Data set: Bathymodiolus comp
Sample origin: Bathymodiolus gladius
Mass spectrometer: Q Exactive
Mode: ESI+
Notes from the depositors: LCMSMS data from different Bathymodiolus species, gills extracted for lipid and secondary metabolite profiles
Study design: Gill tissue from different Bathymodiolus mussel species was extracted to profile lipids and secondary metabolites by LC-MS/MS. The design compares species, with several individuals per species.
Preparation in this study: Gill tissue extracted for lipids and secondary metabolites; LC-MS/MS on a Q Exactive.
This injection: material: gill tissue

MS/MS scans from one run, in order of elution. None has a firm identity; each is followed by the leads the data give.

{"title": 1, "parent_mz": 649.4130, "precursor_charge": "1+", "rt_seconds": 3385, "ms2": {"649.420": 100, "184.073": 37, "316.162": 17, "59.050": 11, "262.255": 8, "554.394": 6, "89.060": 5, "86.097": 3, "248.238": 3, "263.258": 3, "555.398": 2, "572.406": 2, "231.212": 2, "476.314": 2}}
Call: By mass alone: 89.060 C4H9O2+, 86.097 C5H12N+. No confident formula. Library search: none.

{"title": 2, "parent_mz": 663.4812, "precursor_charge": "1+", "rt_seconds": 3390, "ms2": {"57.071": [100, "C4H9+"], "497.383": [65, "C27H54NaO6+"], "59.050": [36, "C3H7O+"], "476.311": [15, "C26H45NaO6+•"], "89.060": 12, "90.977": 12, "184.073": 9, "104.107": 9, "495.266": 9, "86.097": 9, "381.210": 8, "324.771": 8, "291.257": 7, "643.779": 7}}
Call: C37H68NaO8+; most likely C37H68O8 as [M+Na]+. No structure assigned.
Ranked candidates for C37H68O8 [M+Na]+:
44% CCCCC(CC)C(=O)OCC(COC(=O)C(CC)CCCC)(COC(=O)C(CC)CCCC)COC(=O)C(CC)CCCC
5% [3-octanoyloxy-2,2-bis(octanoyloxymethyl)propyl] octanoate, CCCCCCCC(=O)OCC(COC(=O)CCCCCCC)(COC(=O)CCCCCCC)COC(=O)CCCCCCC
4% CCCC(CCC)C(=O)OCC(COC(=O)C(CCC)CCC)(COC(=O)C(CCC)CCC)COC(=O)C(CCC)CCC
47% something else

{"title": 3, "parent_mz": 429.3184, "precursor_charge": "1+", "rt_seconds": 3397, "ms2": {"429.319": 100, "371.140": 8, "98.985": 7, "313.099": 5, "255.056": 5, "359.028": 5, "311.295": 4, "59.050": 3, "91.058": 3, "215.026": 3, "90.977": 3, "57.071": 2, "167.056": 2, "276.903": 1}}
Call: No confident formula. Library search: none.

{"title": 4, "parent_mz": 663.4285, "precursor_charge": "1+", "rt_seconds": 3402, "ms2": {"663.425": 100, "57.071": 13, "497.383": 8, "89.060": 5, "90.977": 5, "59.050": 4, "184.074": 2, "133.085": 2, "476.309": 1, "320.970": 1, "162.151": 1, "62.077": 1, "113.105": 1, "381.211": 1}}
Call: By mass alone: 89.060 C4H9O2+, 59.050 C3H7O+. No confident formula. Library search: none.

{"title": 5, "parent_mz": 525.3641, "precursor_charge": "1+", "rt_seconds": 3405, "ms2": {"101.060": [100, "C5H9O2+"], "59.050": [19, "C3H7O+"], "476.314": 14, "212.026": 13, "89.060": [12, "C4H9O2+"], "168.036": 10, "90.977": 9, "86.097": 8, "104.107": 6, "340.799": 6, "366.780": 5, "338.801": 5, "447.183": 5, "364.780": 3}}
Call: Best ion formula, uncertain: C26H53O10+.
Ranked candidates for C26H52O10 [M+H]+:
6% CC(=O)OC(C)COC(C)COC(C)COC(C)COC(C)COC(C)COC(C)COC(C)CO (in silico)
3% CC(=O)OCCCOCCCOCCCOCCCOCCCOCCCOCCCOCCCO
3% CC(=O)OCC(C)OCC(C)OCC(C)OCC(C)OCC(C)OCC(C)OCC(C)OCC(C)O (in silico)
88% something else

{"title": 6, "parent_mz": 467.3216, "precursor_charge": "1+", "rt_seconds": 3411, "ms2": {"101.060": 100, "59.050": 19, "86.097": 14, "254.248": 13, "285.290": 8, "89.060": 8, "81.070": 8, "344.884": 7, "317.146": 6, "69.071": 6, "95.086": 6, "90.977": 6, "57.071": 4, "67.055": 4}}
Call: By mass alone: 101.060 C5H9O2+, 95.086 C7H11+, 89.060 C4H9O2+, 86.097 C5H12N+, 81.070 C6H9+. No confident formula. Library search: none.

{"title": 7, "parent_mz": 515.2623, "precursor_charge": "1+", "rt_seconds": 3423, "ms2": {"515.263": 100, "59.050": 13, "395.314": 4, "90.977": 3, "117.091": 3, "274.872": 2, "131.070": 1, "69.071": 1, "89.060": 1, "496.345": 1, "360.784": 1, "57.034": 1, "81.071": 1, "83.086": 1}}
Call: By mass alone: 131.070 C6H11O3+, 117.091 C6H13O2+, 89.060 C4H9O2+, 81.071 C6H9+, 69.071 C5H9+, 57.034 C3H5O+. No confident formula. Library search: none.

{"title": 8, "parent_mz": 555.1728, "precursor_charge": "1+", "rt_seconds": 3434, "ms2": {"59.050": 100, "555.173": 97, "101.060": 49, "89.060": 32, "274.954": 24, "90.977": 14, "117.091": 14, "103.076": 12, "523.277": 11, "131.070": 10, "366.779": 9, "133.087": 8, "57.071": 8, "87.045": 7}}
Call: By mass alone: 133.087 C6H13O3+, 131.070 C6H11O3+, 117.091 C6H13O2+, 103.076 C5H11O2+, 101.060 C5H9O2+, 89.060 C4H9O2+. No confident formula. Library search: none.

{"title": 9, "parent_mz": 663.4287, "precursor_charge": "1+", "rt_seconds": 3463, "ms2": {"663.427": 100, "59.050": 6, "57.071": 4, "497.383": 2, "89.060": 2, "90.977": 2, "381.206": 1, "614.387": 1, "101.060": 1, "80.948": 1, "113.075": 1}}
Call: By mass alone: 101.060 C5H9O2+, 89.060 C4H9O2+, 59.050 C3H7O+, 57.071 C4H9+. No confident formula. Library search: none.

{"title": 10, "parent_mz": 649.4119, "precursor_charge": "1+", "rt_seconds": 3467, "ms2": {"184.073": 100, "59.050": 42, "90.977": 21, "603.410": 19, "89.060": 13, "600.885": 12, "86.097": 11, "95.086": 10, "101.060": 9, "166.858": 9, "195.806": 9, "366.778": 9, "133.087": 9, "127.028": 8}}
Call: By mass alone: 133.087 C6H13O3+, 101.060 C5H9O2+, 89.060 C4H9O2+, 86.097 C5H12N+. No confident formula. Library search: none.

{"title": 11, "parent_mz": 467.3213, "precursor_charge": "1+", "rt_seconds": 3479, "ms2": {"101.060": [100, "C5H9O2+"], "59.050": [21, "C3H7O+"], "254.248": 13, "86.097": 9, "89.060": [7, "C4H9O2+"], "90.977": 7, "69.071": [6, "C5H9+"], "285.290": 5, "81.070": [4, "C6H9+"], "133.086": 4, "67.055": 4, "95.086": 3, "117.091": 3, "264.995": 3}}
Call: Best ion formula, uncertain: C23H47O9+.

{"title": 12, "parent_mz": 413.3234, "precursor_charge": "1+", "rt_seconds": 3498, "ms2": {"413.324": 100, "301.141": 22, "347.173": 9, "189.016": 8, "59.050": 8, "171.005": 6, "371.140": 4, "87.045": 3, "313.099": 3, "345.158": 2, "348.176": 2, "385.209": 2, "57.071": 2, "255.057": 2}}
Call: By mass alone: 87.045 C4H7O2+, 57.071 C4H9+. No confident formula. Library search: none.

{"title": 13, "parent_mz": 525.3636, "precursor_charge": "1+", "rt_seconds": 3517, "ms2": {"101.060": [100, "C5H9O2+"], "59.050": [18, "C3H7O+"], "89.060": [8, "C4H9O2+"], "86.097": 5, "338.801": 5, "90.977": 5, "366.779": 5, "364.780": 4, "87.045": 3, "340.799": 3, "102.063": 3, "104.107": 2, "212.027": 2, "476.316": 2}}
Call: C26H53O10+; most likely C26H52O10 as [M+H]+. No structure assigned.
Ranked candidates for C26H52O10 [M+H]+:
7% CC(=O)OCC(C)OCC(C)OCC(C)OCC(C)OCC(C)OCC(C)OCC(C)OCC(C)O (in silico)
5% CC(=O)OC(C)COC(C)COC(C)COC(C)COC(C)COC(C)COC(C)COC(C)CO (in silico)
4% CC(=O)OCCCOCCCOCCCOCCCOCCCOCCCOCCCOCCCO
84% something else

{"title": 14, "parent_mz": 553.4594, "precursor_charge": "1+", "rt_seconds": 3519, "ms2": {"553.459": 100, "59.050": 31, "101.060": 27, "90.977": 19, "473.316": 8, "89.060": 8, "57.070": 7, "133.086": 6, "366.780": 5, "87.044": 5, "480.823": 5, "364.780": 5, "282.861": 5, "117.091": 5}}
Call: By mass alone: 117.091 C6H13O2+, 101.060 C5H9O2+, 89.060 C4H9O2+, 87.044 C4H7O2+, 57.070 C4H9+. No confident formula. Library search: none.

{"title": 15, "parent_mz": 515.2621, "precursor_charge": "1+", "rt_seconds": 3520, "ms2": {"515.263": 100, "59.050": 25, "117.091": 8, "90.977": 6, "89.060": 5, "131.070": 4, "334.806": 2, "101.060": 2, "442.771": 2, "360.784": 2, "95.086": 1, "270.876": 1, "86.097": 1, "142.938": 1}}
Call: By mass alone: 131.070 C6H11O3+, 117.091 C6H13O2+, 101.060 C5H9O2+, 95.086 C7H11+, 89.060 C4H9O2+, 86.097 C5H12N+. No confident formula. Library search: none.

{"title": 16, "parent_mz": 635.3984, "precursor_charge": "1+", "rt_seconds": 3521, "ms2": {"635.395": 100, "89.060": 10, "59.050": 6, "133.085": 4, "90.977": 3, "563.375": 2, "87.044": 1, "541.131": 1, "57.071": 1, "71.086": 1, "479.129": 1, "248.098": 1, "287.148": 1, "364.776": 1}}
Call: By mass alone: 89.060 C4H9O2+, 87.044 C4H7O2+, 71.086 C5H11+, 59.050 C3H7O+. No confident formula. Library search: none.

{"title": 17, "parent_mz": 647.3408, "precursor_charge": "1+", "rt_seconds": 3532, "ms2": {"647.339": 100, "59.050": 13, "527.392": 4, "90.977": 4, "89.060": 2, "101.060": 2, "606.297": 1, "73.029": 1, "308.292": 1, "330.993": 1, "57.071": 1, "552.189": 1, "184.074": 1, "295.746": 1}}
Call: By mass alone: 101.060 C5H9O2+, 89.060 C4H9O2+, 73.029 C3H5O2+. No confident formula. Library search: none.

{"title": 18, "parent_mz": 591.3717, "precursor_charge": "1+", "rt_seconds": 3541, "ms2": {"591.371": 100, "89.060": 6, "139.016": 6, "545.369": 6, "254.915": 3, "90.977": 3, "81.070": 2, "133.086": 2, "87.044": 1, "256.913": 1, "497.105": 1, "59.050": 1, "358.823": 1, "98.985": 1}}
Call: Losses from the precursor: CH2O2 to 545.369. By mass alone: 89.060 C4H9O2+, 87.044 C4H7O2+, 81.070 C6H9+, 59.050 C3H7O+. Formula candidates: C28H56NaO11+ 0.10. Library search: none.

{"title": 19, "parent_mz": 467.3212, "precursor_charge": "1+", "rt_seconds": 3543, "ms2": {"101.060": [100, "C5H9O2+"], "59.050": [16, "C3H7O+"], "254.248": 11, "86.097": 8, "89.060": [6, "C4H9O2+"], "285.290": 6, "90.977": 5, "57.071": [5, "C4H9+"], "81.071": 4, "133.086": 3, "87.045": 3, "262.215": 3, "102.064": 3, "117.091": 3}}
Call: Best ion formula, uncertain: C23H47O9+.

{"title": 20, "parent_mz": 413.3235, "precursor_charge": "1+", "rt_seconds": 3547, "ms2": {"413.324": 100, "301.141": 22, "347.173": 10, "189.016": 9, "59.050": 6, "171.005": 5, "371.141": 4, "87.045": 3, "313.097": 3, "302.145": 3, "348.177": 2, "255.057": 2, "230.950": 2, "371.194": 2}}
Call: By mass alone: 87.045 C4H7O2+. No confident formula. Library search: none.

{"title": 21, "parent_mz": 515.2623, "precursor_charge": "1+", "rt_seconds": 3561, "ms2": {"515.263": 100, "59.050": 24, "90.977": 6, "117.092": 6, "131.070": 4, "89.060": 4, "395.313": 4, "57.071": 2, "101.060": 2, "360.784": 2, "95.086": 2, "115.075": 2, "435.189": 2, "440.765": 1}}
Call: By mass alone: 131.070 C6H11O3+, 117.092 C6H13O2+, 115.075 C6H11O2+, 101.060 C5H9O2+, 95.086 C7H11+, 89.060 C4H9O2+. No confident formula. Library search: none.

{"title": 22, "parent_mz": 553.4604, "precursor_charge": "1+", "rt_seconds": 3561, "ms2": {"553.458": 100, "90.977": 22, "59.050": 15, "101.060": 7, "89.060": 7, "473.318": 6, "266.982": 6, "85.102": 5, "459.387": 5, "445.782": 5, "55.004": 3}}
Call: By mass alone: 101.060 C5H9O2+, 89.060 C4H9O2+. No confident formula. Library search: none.

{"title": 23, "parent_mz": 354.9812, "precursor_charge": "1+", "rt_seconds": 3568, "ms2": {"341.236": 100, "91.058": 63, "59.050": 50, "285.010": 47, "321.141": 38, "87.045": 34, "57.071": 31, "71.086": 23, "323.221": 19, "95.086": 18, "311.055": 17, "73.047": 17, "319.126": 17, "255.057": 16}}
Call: By mass alone: 95.086 C7H11+, 87.045 C4H7O2+, 71.086 C5H11+. No confident formula. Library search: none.

{"title": 24, "parent_mz": 467.3214, "precursor_charge": "1+", "rt_seconds": 3582, "ms2": {"101.060": [100, "C5H9O2+"], "59.050": [16, "C3H7O+"], "254.247": 13, "86.097": 8, "89.060": [7, "C4H9O2+"], "90.977": 5, "285.291": 5, "133.086": [4, "C6H13O3+"], "57.071": 4, "264.997": 3, "117.091": 2}}
Call: C23H47O9+; most likely C23H46O9 as [M+H]+. No structure assigned.
Ranked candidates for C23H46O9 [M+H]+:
7% CC(=O)OC(C)COC(C)COC(C)COC(C)COC(C)COC(C)COC(C)CO (in silico)
3% CC(=O)OCC(C)OCC(C)OCC(C)OCC(C)OCC(C)OCC(C)OCC(C)O (in silico)
90% something else

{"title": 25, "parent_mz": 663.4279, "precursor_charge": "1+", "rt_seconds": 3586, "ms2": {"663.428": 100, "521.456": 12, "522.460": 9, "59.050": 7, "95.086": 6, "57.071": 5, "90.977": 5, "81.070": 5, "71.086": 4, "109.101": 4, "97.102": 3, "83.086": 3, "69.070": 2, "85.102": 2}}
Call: By mass alone: 109.101 C8H13+, 97.102 C7H13+, 95.086 C7H11+, 85.102 C6H13+, 83.086 C6H11+, 81.070 C6H9+, 71.086 C5H11+, 69.070 C5H9+, 57.071 C4H9+. No confident formula. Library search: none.

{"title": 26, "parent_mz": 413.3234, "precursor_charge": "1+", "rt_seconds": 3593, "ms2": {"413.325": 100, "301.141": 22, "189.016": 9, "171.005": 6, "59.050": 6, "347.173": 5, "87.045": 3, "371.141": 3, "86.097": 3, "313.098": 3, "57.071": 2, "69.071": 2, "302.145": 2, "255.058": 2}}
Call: By mass alone: 87.045 C4H7O2+, 86.097 C5H12N+, 69.071 C5H9+. No confident formula. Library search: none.

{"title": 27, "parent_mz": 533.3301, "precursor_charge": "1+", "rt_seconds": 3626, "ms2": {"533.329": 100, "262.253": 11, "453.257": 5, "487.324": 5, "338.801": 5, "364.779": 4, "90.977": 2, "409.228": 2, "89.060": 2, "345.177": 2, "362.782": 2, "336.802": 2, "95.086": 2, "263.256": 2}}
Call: By mass alone: 95.086 C7H11+, 89.060 C4H9O2+. No confident formula. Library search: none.

{"title": 28, "parent_mz": 467.3214, "precursor_charge": "1+", "rt_seconds": 3651, "ms2": {"101.060": [100, "C5H9O2+"], "59.050": [19, "C3H7O+"], "254.248": 12, "285.290": 7, "89.060": [7, "C4H9O2+"], "86.097": 7, "90.977": 4, "264.996": 4, "81.070": 3, "95.086": 3, "133.086": 3, "268.947": 3, "67.055": 3, "69.071": 3}}
Call: Best ion formula, uncertain: C23H47O9+.

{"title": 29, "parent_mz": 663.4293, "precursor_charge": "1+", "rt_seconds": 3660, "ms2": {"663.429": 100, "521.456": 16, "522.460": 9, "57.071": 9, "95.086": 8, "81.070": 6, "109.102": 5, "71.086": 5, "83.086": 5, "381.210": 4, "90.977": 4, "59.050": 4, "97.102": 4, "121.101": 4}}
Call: By mass alone: 121.101 C9H13+, 109.102 C8H13+, 97.102 C7H13+, 95.086 C7H11+, 83.086 C6H11+, 81.070 C6H9+, 71.086 C5H11+. No confident formula. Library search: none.
